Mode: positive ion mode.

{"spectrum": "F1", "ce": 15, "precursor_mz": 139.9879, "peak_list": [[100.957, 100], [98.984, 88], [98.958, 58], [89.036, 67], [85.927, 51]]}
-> Likely inorganic or metal-containing ion. This scan alone may not settle the call. Retention time: 11.6 min.

{"spectrum": "F2", "ce": 15, "precursor_mz": 383.3295, "peak_list": [[383.329, 100, "precursor"], [365.316, 6, "C27H41+ loss of H2O"], [313.985, 5], [247.240, 6, "C18H31+"], [157.102, 5, "C12H13+"], [157.098, 5], [144.091, 5], [131.085, 5, "C10H11+"], [109.101, 6, "C8H13+"], [61.056, 6]]}
-> Best ion formula, uncertain: C27H43O+. Likely class: Steroids and steroid derivatives. Retention time: 11.6 min.
Candidates, with the chance of each: 0.06 alfacalcidol, C=C1C(=CC=C2CCCC3(C)C2CCC3C(C)CCCC(C)C)CC(O)CC1O as [M+H-H2O]+ | 0.06 24-Dehydroprevitamin D3, CC(C)=CCCC(C)C1CCC2C(C=CC3=C(C)CCC(O)C3)=CCCC21C as [M+H]+ | 0.88 not listed

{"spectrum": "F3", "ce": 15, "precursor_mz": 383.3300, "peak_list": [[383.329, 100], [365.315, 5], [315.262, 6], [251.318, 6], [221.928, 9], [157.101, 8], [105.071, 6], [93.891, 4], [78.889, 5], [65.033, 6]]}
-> Best ion formula, uncertain: C27H43O+. This scan alone may not settle the call. Retention time: 11.7 min.

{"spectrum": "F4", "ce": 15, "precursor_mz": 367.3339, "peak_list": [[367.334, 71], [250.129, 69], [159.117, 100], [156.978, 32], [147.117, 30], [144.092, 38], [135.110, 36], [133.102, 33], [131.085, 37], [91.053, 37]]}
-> Best ion formula, uncertain: C27H43+. This scan alone may not settle the call. Retention time: 11.7 min.

{"spectrum": "F5", "ce": 15, "precursor_mz": 383.3300, "peak_list": [[383.329, 100, "precursor"], [367.332, 3], [365.316, 4, "C27H41+ loss of H2O"], [285.086, 2], [171.117, 3, "C13H15+"], [169.005, 5], [159.117, 5, "C12H15+"], [157.100, 6, "C12H13+"], [107.048, 3, "C7H7O+"], [95.085, 4, "C7H11+"]]}
-> Best ion formula, uncertain: C27H43O+. Likely class: Steroids and steroid derivatives. Retention time: 11.7 min.

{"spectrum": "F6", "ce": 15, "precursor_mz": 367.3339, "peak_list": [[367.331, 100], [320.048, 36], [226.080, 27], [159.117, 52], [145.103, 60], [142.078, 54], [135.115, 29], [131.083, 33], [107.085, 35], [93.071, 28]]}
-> Best ion formula, uncertain: C27H43+. This scan alone may not settle the call. Retention time: 11.7 min.

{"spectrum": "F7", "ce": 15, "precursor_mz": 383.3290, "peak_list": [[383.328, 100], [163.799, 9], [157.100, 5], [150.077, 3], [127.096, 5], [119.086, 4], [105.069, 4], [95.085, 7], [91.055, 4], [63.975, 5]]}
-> Best ion formula, uncertain: C27H43O+. This scan alone may not settle the call. Retention time: 11.7 min.

{"spectrum": "F8", "ce": 15, "precursor_mz": 383.3290, "peak_list": [[383.328, 100, "precursor"], [193.202, 3], [183.118, 4, "C14H15+"], [157.101, 5, "C12H13+"], [145.099, 4, "C11H13+"], [135.116, 4, "C10H15+"], [131.085, 4, "C10H11+"], [123.029, 6], [81.069, 6, "C6H9+"], [79.053, 3, "C6H7+"]]}
-> Best ion formula, uncertain: C27H43O+. Likely class: Steroids and steroid derivatives. Retention time: 11.7 min.
Candidates, with the chance of each: 0.06 alfacalcidol, C=C1C(=CC=C2CCCC3(C)C2CCC3C(C)CCCC(C)C)CC(O)CC1O as [M+H-H2O]+ | 0.05 CC(C)CCCC(C)C1CCC2C3=CC=C4CC(O)C=CC4(C)C3CCC21C as [M+H]+ | 0.03 7alpha,25-dihydroxycholesterol, CC(CCCC(C)(C)O)C1CCC2C3C(O)C=C4CC(O)CCC4(C)C3CCC12C as [M+H-2H2O]+ | 0.86 not listed

{"spectrum": "F9", "ce": 15, "precursor_mz": 383.3287, "peak_list": [[383.329, 100, "precursor"], [191.942, 7], [157.101, 4, "C12H13+"], [145.101, 6, "C11H13+"], [141.866, 4], [138.125, 4], [117.069, 3, "C9H9+"], [107.049, 3, "C7H7O+"], [105.068, 3, "C8H9+"], [86.032, 3]]}
-> Best ion formula, uncertain: C27H43O+. This scan alone may not settle the call. Retention time: 11.7 min.

{"spectrum": "F10", "ce": 15, "precursor_mz": 383.3287, "peak_list": [[383.330, 100, "precursor"], [365.322, 4, "C27H41+ loss of H2O"], [185.131, 3, "C14H17+"], [183.115, 3, "C14H15+"], [109.104, 3], [109.100, 4, "C8H13+"], [107.086, 5, "C8H11+"], [107.050, 6, "C7H7O+"], [81.071, 4, "C6H9+"], [79.054, 3, "C6H7+"]]}
-> Best ion formula, uncertain: C27H43O+. Likely class: Steroids and steroid derivatives. Retention time: 11.8 min.
Candidates for C27H46O3 [M+H-2H2O]+, with the chance of each: 0.04 7alpha,25-dihydroxycholesterol, CC(CCCC(C)(C)O)C1CCC2C3C(O)C=C4CC(O)CCC4(C)C3CCC12C | 0.03 cholest-5-ene-3beta,7alpha,26-triol, CC(CO)CCCC(C)C1CCC2C3C(O)C=C4CC(O)CCC4(C)C3CCC12C | 0.03 20,22-dihydroxycholesterol, CC(C)CCC(O)C(C)(O)C1CCC2C3CC=C4CC(O)CCC4(C)C3CCC21C | 0.90 not listed

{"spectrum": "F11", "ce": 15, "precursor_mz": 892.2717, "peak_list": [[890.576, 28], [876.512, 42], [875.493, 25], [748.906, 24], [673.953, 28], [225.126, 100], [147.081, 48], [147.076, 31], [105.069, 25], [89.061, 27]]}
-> By mass alone: 89.061 C4H9O2+. Possible markers: 89.061 (polyethylene glycol unit). The spectrum may be mixed. Retention time: 11.8 min.

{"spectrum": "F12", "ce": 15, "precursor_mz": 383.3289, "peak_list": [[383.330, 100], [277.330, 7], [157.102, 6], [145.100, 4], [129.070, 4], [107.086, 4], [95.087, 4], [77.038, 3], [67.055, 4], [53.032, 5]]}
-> Best ion formula, uncertain: C27H43O+. Retention time: 11.8 min.

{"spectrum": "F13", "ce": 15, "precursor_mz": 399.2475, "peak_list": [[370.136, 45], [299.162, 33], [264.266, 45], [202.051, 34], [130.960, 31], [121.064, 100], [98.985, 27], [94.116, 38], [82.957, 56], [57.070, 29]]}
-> Best ion formula, uncertain: C18H40O7P+. This scan alone may not settle the call. Retention time: 11.8 min.

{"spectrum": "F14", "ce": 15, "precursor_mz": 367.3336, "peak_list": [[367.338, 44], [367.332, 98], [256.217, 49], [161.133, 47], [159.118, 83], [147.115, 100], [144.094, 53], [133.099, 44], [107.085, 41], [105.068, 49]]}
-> Ranked ion formulas (unconfirmed): C27H43+ (70% of fragment height); C22H43N2O2+ (78% of fragment height). If C27H43+: fragment formulas: 161.133 C12H17+, 159.118 C12H15+, 147.115 C11H15+, 133.099 C10H13+, 107.085 C8H11+, 105.068 C8H9+. Retention time: 11.8 min.

{"spectrum": "F15", "ce": 15, "precursor_mz": 383.3289, "peak_list": [[383.329, 100, "precursor"], [366.324, 3], [157.100, 4, "C12H13+"], [135.119, 3], [123.115, 2, "C9H15+"], [107.085, 3, "C8H11+"], [107.049, 3, "C7H7O+"], [95.085, 4, "C7H11+"], [91.054, 2, "C7H7+"], [81.069, 5, "C6H9+"]]}
-> Best ion formula, uncertain: C27H43O+. Retention time: 11.8 min.
Candidates, with the chance of each: 0.06 alfacalcidol, C=C1C(=CC=C2CCCC3(C)C2CCC3C(C)CCCC(C)C)CC(O)CC1O as [M+H-H2O]+ | 0.04 cholest-5-ene-3beta,7alpha,26-triol, CC(CO)CCCC(C)C1CCC2C3C(O)C=C4CC(O)CCC4(C)C3CCC12C as [M+H-2H2O]+ | 0.04 7alpha,25-dihydroxycholesterol, CC(CCCC(C)(C)O)C1CCC2C3C(O)C=C4CC(O)CCC4(C)C3CCC12C as [M+H-2H2O]+ | 0.86 not listed

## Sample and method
Acquired on: Waters SYNAPT G2-S
